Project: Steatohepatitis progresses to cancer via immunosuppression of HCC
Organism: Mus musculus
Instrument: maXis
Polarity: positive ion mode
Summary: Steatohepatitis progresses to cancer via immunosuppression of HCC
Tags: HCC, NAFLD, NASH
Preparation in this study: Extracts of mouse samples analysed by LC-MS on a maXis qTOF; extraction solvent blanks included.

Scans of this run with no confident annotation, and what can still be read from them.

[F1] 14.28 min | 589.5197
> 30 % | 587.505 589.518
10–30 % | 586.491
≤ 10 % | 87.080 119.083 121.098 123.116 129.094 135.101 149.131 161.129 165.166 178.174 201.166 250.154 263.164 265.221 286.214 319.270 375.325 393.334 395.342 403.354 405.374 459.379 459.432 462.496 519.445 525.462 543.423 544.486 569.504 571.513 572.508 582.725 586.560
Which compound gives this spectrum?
Ion formula probably C38H69O4+.

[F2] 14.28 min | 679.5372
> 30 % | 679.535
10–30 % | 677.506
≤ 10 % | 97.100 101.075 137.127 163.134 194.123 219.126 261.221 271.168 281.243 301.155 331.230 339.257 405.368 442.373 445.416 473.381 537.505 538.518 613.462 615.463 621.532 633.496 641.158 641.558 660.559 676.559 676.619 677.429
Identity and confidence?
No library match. Formula: undetermined. Mass differences fit C2H6O to 633.496, C2H8NO4P to 538.518. Low-mass fragments fit 163.134 C8H19O3+.

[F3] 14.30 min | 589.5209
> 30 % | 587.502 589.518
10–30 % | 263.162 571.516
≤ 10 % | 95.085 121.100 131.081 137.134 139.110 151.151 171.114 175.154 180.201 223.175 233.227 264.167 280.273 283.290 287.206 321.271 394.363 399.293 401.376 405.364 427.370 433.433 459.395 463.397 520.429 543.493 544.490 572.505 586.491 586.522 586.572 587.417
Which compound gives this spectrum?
Ion formula probably C38H69O4+.

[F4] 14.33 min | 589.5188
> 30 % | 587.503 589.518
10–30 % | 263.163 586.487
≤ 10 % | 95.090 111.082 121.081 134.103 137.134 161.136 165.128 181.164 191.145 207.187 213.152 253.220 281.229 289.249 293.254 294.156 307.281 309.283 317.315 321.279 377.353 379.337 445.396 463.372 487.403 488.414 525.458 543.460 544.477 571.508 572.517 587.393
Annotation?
Ion formula probably C38H69O4+. A better scan would help confirm this.

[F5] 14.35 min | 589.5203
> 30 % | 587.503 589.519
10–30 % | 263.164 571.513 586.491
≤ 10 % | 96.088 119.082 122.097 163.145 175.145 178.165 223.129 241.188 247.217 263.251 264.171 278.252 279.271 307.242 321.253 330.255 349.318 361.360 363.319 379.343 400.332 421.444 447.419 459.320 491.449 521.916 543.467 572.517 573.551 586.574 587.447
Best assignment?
Ion formula probably C38H69O4+.

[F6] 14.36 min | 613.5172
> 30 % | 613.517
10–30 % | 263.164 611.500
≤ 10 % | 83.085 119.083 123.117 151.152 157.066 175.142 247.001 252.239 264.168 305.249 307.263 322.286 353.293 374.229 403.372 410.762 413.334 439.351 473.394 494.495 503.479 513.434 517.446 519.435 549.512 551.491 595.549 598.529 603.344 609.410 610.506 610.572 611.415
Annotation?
Ion formula probably C40H69O4+. A better scan would help confirm this.

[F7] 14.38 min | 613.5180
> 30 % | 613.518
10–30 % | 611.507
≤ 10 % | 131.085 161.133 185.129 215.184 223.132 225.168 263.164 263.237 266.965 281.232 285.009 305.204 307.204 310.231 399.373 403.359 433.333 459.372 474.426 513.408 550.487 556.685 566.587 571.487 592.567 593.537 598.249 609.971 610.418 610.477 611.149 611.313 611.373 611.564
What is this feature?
Ion formula probably C40H69O4+. A better scan would help confirm this.

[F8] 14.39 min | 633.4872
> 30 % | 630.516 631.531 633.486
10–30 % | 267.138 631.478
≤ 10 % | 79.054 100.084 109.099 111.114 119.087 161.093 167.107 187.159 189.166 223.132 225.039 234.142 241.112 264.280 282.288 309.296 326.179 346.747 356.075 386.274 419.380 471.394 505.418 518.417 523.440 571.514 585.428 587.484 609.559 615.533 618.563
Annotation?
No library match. Formula: undetermined. Low-mass fragments fit 161.093 C6H13N2O3+, 79.054 C6H7+.

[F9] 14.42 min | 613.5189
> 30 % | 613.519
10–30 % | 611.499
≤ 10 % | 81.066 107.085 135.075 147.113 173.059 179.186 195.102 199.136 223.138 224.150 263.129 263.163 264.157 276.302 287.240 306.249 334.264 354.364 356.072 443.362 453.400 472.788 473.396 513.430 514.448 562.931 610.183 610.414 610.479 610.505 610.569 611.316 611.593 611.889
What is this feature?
Ion formula probably C40H69O4+. A better scan would help confirm this.

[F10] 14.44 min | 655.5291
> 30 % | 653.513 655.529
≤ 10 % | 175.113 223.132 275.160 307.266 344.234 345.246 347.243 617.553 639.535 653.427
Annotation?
Ion formula probably C40H72NaO5+. A better scan would help confirm this.

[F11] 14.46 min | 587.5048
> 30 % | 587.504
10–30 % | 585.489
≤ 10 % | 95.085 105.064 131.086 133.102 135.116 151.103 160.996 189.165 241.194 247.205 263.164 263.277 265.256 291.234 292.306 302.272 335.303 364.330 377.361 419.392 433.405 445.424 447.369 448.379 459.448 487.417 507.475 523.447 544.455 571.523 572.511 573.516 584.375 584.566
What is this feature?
Ion formula probably C38H67O4+.

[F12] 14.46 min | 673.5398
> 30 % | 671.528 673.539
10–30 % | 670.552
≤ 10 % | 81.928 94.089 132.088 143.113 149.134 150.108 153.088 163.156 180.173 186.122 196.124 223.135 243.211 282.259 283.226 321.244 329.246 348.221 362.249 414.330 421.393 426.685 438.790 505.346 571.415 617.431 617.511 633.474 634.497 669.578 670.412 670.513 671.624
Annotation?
Ion formula probably C40H74NaO6+. This ion alone may not settle the call.

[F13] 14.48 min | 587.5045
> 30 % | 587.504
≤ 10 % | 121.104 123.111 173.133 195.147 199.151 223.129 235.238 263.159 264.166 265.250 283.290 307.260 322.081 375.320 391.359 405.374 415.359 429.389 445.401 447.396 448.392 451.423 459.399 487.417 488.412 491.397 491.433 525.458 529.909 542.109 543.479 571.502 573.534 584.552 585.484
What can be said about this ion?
Ion formula probably C38H67O4+. A better scan would help confirm this.

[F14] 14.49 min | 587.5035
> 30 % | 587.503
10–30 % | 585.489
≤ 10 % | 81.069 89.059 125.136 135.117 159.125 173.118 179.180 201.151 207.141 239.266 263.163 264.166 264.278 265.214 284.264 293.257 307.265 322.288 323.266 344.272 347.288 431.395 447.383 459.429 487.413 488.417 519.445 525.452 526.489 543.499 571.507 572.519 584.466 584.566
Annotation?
Ion formula probably C38H67O4+. A better scan would help confirm this.

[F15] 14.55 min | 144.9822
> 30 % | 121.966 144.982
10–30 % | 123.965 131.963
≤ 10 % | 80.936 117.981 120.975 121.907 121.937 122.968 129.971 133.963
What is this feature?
Likely inorganic or metal-containing ion.

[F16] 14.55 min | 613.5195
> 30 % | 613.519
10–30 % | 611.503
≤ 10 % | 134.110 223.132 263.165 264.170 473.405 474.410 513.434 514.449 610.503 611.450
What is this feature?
Ion formula probably C40H69O4+. A better scan would help confirm this.
